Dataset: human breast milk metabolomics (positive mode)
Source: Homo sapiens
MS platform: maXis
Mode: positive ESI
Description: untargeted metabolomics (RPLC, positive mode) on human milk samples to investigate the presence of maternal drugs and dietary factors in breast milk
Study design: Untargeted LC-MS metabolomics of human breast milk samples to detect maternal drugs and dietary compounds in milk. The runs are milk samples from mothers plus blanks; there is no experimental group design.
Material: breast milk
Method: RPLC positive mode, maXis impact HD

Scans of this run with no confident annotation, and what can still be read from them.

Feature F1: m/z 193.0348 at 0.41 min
83.0123: 152 "C4H3O2+"
87.0071: 224 "C3H3O3+"
100.0136: 131
102.0336: 110
111.0076: 999 "C5H3O3+ loss of CH6O4"
112.0114: 113
119.0179: 118
121.0761: 113
123.0924: 200
128.9904: 100
129.0171: 210 "C5H5O4+ loss of CH2O2 + H2O"
133.9684: 108
135.0496: 115
139.0023: 418
140.0061: 145
143.0300: 107
144.0446: 119
146.0953: 160
147.1038: 121
158.0945: 87
177.0757: 87
177.0968: 103
What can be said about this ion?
[M+H]+ of C6H8O7; best candidate, uncertain: Citric acid, O=C(O)CC(O)(CC(=O)O)C(=O)O. Confidence 0.58.
Ranked candidates for C6H8O7 [M+H]+: 0.58 Citric acid, O=C(O)CC(O)(CC(=O)O)C(=O)O; 0.42 not listed

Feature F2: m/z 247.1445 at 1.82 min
92.0691: 56
115.0504: 52 "C4H7N2O2+"
117.0604: 69
118.0659: 335 "C8H8N+"
119.0703: 76
120.0417: 63
132.1068: 52
141.0567: 57
142.0690: 95
143.0750: 107
144.0817: 133 "C10H10N+"
145.0815: 57
146.0598: 999 "C9H8NO+"
147.0633: 121
148.0615: 53
161.9648: 57
170.0584: 191
184.9572: 55
188.0699: 345 "C11H10NO2+ loss of C3H9N"
189.0756: 109
190.1048: 56
212.9157: 61
Best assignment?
The ion is C14H19N2O2+. This scan alone may not settle the call. Confidence 0.95.

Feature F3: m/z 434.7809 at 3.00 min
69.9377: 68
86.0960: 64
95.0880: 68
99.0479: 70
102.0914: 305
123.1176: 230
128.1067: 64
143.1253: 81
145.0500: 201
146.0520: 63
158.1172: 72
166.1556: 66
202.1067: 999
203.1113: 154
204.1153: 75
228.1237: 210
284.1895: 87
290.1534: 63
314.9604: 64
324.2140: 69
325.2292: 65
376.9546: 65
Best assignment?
Small ions: 123.1176 C9H15+, 86.0960 C5H12N+.

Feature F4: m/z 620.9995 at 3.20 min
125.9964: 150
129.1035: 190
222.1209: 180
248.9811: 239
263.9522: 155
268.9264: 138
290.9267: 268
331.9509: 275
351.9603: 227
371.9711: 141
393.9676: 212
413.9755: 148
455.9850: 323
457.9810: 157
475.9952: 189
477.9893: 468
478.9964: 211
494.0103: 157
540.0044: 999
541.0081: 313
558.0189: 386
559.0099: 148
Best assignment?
Likely inorganic or metal-containing ion. This scan alone may not settle the call. Confidence 0.78.

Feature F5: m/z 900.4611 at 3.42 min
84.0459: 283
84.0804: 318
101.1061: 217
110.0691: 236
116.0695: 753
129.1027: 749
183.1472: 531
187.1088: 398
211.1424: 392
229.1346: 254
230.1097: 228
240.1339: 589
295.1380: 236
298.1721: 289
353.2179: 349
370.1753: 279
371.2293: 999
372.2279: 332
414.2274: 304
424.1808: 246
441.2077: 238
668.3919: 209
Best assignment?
Small ions: 116.0695 C5H10NO2+, 101.1061 C5H13N2+, 84.0804 C5H10N+, 84.0459 C4H6NO+.

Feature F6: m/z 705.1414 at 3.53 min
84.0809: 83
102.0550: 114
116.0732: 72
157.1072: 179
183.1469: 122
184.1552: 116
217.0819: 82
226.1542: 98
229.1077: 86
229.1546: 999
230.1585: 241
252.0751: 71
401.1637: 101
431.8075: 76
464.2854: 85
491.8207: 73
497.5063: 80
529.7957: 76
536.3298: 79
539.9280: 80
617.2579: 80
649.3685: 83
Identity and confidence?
Small ions: 102.0550 C4H8NO2+, 84.0809 C5H10N+.

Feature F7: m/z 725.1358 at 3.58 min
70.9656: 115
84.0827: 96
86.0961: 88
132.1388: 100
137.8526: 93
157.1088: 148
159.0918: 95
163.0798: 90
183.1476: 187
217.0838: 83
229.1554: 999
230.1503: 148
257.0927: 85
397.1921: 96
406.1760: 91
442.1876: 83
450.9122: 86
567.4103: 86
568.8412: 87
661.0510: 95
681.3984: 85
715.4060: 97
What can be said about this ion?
Small ions: 132.1388 C7H18NO+, 86.0961 C5H12N+.

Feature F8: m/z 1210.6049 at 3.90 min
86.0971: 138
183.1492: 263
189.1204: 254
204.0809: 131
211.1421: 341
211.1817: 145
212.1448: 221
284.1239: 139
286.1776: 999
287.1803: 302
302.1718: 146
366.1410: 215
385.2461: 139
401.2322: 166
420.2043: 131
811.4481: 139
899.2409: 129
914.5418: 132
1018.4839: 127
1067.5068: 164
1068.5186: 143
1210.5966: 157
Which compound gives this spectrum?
Small ions: 86.0971 C5H12N+.

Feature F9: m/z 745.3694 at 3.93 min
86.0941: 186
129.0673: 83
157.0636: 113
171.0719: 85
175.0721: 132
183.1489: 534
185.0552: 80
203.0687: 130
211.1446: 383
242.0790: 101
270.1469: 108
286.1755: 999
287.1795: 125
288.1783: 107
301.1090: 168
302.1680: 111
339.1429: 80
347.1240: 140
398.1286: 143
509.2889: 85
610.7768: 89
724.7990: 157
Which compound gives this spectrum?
No annotation.

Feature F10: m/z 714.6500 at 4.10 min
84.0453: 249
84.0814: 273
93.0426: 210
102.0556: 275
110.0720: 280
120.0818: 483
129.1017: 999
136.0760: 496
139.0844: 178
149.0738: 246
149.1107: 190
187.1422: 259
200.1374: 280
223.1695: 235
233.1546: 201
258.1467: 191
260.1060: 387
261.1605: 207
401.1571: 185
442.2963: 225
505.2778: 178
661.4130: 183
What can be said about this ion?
Small ions: 120.0818 C8H10N+, 102.0556 C4H8NO2+, 84.0814 C5H10N+, 84.0453 C4H6NO+.

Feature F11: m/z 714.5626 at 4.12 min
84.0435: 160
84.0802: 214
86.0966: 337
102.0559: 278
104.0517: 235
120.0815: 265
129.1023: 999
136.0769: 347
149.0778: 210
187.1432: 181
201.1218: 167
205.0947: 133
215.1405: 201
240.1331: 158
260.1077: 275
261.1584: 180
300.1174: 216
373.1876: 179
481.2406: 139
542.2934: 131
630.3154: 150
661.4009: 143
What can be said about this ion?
Small ions: 120.0815 C8H10N+, 102.0559 C4H8NO2+, 86.0966 C5H12N+, 84.0802 C5H10N+.

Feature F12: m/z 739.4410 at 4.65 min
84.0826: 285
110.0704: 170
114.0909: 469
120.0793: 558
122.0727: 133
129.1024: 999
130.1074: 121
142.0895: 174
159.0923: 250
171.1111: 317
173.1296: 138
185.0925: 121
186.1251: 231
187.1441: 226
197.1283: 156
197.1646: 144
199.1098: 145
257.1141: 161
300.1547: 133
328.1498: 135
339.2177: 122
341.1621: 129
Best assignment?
Small ions: 84.0826 C5H10N+.

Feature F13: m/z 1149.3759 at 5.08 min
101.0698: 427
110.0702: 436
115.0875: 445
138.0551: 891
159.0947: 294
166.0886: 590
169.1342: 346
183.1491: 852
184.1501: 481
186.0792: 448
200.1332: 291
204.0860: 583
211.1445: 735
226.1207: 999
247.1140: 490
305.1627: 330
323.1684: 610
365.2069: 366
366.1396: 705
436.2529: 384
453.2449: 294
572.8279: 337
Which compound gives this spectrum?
Small ions: 115.0875 C5H11N2O+, 101.0698 C4H9N2O+.

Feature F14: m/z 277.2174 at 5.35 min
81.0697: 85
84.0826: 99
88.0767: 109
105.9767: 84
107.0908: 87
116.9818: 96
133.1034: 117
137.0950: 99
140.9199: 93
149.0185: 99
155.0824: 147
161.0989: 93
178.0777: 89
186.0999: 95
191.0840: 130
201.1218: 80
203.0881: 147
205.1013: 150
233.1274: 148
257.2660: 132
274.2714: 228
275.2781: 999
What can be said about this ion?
Small ions: 84.0826 C5H10N+.

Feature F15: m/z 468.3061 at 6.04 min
86.0951: 82 "C5H12N+"
104.1063: 469 "C5H14NO+"
106.1117: 73
111.1167: 87 "C8H15+"
112.1163: 97
124.9988: 76 "C2H6O4P+"
166.0634: 77 "C5H13NO3P+"
172.2187: 82
179.1745: 91
184.0745: 999
185.0760: 127
187.0257: 100
194.9397: 78
198.0718: 84
210.1345: 81
211.2068: 74 "C14H27O+"
233.1025: 93
237.8918: 79
285.2410: 73 "C17H33O3+"
298.9827: 77
374.1617: 84
468.3070: 217 "C22H47NO7P+ (precursor)"
What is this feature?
Tentative composition C22H47NO7P+. Class: Glycerophospholipids. Confidence 0.84.

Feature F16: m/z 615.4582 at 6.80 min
91.0552: 154 "C7H7+"
95.0823: 105
114.9695: 119
166.9946: 106 "C5H4NaO5+"
183.9663: 128
191.0158: 110
200.1587: 96
223.1353: 98 "C13H19O3+"
229.1106: 98
237.1075: 112
275.9312: 122
293.2089: 98
301.2165: 296
302.2119: 96
317.2007: 149
319.2243: 999
320.2267: 353
320.9330: 112
342.2116: 98
353.2078: 114
354.9171: 112
373.1512: 140
Best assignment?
The ion is C36H64NaO6+. This scan alone may not settle the call. Confidence 0.94.

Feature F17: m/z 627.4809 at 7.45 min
103.0422: 37
117.0915: 34
120.0831: 35
136.8670: 33
149.0961: 35
207.0081: 33
223.9794: 33
235.0215: 42
235.1289: 72
236.1340: 56
286.2759: 33
321.2428: 48
323.2178: 100 "C17H32NaO4+"
323.2598: 56 "C20H35O3+"
324.2263: 100
324.2610: 37
325.1381: 41
325.2354: 999
326.2365: 180
327.2415: 35
571.1616: 37
624.0209: 35
Which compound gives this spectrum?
Tentative composition C34H68NaO8+. Another ion of the same compound would help confirm this. Confidence 0.52.

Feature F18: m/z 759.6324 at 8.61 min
125.0004: 124 "C2H6O4P+"
160.9163: 71
184.0736: 999 "C5H15NO4P+"
185.0748: 175
187.0580: 60
199.2062: 71 "C13H27O+"
203.1422: 63 "C14H19O+"
242.9091: 82
282.3038: 75
284.8144: 62
302.8236: 60
320.8542: 67
329.9260: 65
343.2366: 64
365.8439: 89
374.7883: 77
379.8117: 71
430.3580: 60
516.6224: 67
567.0542: 60
619.1861: 64
690.7224: 65
What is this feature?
Tentative composition C43H88N2O6P+. Confidence 0.59.

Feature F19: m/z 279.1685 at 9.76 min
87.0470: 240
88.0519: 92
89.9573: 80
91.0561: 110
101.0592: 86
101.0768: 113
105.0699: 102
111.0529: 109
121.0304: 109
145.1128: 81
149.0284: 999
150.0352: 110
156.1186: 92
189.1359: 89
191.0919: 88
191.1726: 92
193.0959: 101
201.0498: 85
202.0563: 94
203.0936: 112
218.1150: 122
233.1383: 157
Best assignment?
No annotation.
